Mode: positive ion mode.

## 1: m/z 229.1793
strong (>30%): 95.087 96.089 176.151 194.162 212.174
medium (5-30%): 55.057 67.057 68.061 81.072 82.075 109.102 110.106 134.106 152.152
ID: Composition C13H25O3+; not identified further. Another ion of the same compound would help confirm this. Elutes at 3.0 min.

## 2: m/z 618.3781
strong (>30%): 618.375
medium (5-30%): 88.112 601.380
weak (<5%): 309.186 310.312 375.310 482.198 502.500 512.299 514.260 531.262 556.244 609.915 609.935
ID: By mass alone: 88.112 C5H14N+. Elutes at 3.5 min.

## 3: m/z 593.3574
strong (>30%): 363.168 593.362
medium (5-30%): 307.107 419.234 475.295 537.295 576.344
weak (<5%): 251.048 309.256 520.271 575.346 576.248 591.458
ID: Losses from the precursor: C4H8 to 537.295. Tentative formulas, best first: C35H49N2O6+ 0.34. Elutes at 3.1 min.

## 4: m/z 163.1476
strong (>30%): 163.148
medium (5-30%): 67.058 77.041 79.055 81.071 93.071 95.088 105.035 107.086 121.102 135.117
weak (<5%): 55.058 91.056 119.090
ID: Composition C12H19+; not identified further. This scan alone may not settle the call. Elutes at 3.0 min.

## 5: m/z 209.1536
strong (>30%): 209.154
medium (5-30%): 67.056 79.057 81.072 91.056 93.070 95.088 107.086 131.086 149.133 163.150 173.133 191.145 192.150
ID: Composition C13H21O2+; not identified further. This scan alone may not settle the call. Elutes at 2.9 min.

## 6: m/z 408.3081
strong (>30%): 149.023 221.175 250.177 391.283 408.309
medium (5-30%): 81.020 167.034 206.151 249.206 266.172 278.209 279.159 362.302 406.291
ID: Likely formula C24H38O4 ([M+NH4]+, ion C24H42NO4+). Class: Benzene and substituted derivatives. Elutes at 3.1 min.
Peaks:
149.023 C8H5O3+
167.034 C8H7O4+
221.175 C11H25O4+
249.206 C13H29O4+
279.159 C16H23O4+
391.283 C24H39O4+ loss of NH3
408.309 precursor
Possible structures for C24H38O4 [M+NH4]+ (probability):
30% Bis(2-ethylhexyl) terephthalate, CCCCC(CC)COC(=O)c1ccc(C(=O)OCC(CC)CCCC)cc1
9% bis(2-ethylhexyl) benzene-1,3-dicarboxylate, CCCCC(CC)COC(=O)c1cccc(C(=O)OCC(CC)CCCC)c1
6% dioctyl benzene-1,4-dicarboxylate, CCCCCCCCOC(=O)c1ccc(C(=O)OCCCCCCCC)cc1
4% bis(6-methylheptyl) benzene-1,3-dicarboxylate, CC(C)CCCCCOC(=O)c1cccc(C(=O)OCCCCCC(C)C)c1
4% dioctyl benzene-1,3-dicarboxylate, CCCCCCCCOC(=O)c1cccc(C(=O)OCCCCCCCC)c1
47% something else

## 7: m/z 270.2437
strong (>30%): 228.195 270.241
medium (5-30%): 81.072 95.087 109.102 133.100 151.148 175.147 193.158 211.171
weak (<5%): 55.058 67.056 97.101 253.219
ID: Losses from the precursor: C3H9N to 211.171. By mass alone: 151.148 C11H19+, 109.102 C8H13+. Tentative formulas, best first: C16H32NO2+ 0.50. Elutes at 2.9 min.

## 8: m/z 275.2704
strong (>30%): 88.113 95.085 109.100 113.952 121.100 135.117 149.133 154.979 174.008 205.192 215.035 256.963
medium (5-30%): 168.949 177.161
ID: By mass alone: 88.113 C5H14N+. Elutes at 3.5 min.

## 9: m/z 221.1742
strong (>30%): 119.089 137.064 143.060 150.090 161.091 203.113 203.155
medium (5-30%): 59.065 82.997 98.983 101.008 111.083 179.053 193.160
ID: Unknown. Elutes at 3.1 min.

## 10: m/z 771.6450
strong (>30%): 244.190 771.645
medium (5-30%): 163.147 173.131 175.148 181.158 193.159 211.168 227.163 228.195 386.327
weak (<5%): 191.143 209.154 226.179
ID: By mass alone: 163.147 C12H19+. Elutes at 3.3 min.

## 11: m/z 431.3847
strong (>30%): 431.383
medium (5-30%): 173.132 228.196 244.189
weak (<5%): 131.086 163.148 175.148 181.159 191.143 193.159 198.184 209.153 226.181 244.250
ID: By mass alone: 163.148 C12H19+, 131.086 C10H11+. Elutes at 2.9 min.

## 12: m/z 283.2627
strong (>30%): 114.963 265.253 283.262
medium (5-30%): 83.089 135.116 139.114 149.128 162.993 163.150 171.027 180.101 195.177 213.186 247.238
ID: Composition C18H35O2+; not identified further. This scan alone may not settle the call. Elutes at 3.0 min.

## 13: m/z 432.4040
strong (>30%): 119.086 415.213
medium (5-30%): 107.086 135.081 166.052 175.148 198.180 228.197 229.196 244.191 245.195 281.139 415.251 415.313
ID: By mass alone: 135.081 C9H11O+, 119.086 C9H11+, 107.086 C8H11+. Elutes at 3.3 min.

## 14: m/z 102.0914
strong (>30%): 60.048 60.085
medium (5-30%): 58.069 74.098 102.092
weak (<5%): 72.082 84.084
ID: Best ion formula, uncertain: C5H12NO+. Elutes at 2.9 min.

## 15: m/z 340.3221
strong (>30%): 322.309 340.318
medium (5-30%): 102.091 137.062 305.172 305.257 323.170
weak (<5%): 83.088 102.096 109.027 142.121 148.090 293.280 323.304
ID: Tentative formulas, best first: C21H42NO2+ 0.64. The first would be C21H41NO2 as [M+H]+. If C21H42NO2+: fragment formulas: 322.309 C21H40NO+, 102.091 C5H12NO+. Elutes at 3.4 min.

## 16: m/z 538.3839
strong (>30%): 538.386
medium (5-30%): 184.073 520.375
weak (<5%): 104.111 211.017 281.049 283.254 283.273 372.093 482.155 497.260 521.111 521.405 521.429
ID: A weak lead: LPC 19:0, C27H56NO7P, [M+H]+. Elutes at 2.9 min.

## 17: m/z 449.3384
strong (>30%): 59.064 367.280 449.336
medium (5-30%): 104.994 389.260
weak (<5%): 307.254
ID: Best ion formula, uncertain: C26H45N2O4+. Another ion of the same compound would help confirm this. Much of the strong signal is not assigned to this ion. Elutes at 3.1 min.

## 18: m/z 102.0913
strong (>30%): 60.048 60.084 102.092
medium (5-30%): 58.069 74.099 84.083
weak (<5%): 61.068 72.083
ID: Best ion formula, uncertain: C5H12NO+. Elutes at 3.3 min.

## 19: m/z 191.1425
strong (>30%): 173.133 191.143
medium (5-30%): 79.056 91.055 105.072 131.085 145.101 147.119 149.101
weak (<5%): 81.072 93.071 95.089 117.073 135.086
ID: Composition C13H19O+; not identified further. This scan alone may not settle the call. Elutes at 2.9 min.
Peaks:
93.071 C7H9+ loss of C6H10O
131.085 C10H11+ loss of C3H8O
145.101 C11H13+ loss of C2H6O
173.133 C13H17+ loss of H2O
191.143 precursor

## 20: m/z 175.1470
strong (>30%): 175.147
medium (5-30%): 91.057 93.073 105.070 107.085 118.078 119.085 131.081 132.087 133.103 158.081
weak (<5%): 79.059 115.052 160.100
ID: Composition C13H19+; not identified further. This scan alone may not settle the call. Elutes at 2.9 min.

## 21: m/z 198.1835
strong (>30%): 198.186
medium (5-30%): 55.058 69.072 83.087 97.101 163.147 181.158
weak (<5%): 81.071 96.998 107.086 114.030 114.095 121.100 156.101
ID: Composition C12H24NO+; not identified further. This scan alone may not settle the call. Elutes at 2.9 min.

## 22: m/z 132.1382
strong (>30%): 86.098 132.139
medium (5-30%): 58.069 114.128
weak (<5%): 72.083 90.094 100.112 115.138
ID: Composition C7H18NO+; not identified further. This scan alone may not settle the call. Elutes at 3.1 min.

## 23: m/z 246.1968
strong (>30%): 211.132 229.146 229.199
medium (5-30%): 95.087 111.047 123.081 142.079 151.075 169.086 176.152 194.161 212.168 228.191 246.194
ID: Unknown. Elutes at 3.0 min.

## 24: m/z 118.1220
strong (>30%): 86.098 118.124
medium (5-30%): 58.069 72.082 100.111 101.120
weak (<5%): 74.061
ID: Best ion formula, uncertain: C6H16NO+. The call may need more than this one scan. Elutes at 3.0 min.

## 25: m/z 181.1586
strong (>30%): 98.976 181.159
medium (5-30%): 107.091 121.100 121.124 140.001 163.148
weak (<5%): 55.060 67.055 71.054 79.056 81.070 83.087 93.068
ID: Composition C12H21O+; not identified further. Another ion of the same compound would help confirm this. Elutes at 3.0 min.

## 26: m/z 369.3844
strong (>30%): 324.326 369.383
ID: Likely formula C23H48N2O ([M+H]+, ion C23H49N2O+). Elutes at 3.1 min.
Peaks:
324.326 C21H42NO+ loss of C2H7N
369.383 precursor
Possible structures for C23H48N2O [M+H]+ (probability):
30% Stearamidopropyl dimethylamine, CCCCCCCCCCCCCCCCCC(=O)NCCCN(C)C
30% N-[3-(dimethylamino)propyl]-16-methylheptadecanamide, CC(C)CCCCCCCCCCCCCCC(=O)NCCCN(C)C
7% N-[1-(dimethylamino)propan-2-yl]octadecanamide, CCCCCCCCCCCCCCCCCC(=O)NC(C)CN(C)C
33% something else

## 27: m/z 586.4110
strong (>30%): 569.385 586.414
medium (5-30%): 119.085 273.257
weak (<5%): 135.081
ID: Losses from the precursor: NH3 to 569.385. By mass alone: 119.085 C9H11+. Tentative formulas, best first: C35H56NO6+ 0.44. Elutes at 3.4 min.

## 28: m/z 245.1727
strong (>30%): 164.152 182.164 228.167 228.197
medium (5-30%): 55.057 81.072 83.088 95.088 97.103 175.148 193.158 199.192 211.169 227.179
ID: Likely formula C13H24O4 ([M+H]+, ion C13H25O4+). Much of the strong signal is not assigned to this ion. Elutes at 3.2 min.

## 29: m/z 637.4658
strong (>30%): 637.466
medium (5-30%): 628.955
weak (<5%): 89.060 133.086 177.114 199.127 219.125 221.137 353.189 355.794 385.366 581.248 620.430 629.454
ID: By mass alone: 133.086 C6H13O3+, 89.060 C4H9O2+. Elutes at 3.4 min.

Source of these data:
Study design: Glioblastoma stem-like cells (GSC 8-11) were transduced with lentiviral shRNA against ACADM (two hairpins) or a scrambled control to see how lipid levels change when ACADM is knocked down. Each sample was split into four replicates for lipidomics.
Run type: pooled QC
Project: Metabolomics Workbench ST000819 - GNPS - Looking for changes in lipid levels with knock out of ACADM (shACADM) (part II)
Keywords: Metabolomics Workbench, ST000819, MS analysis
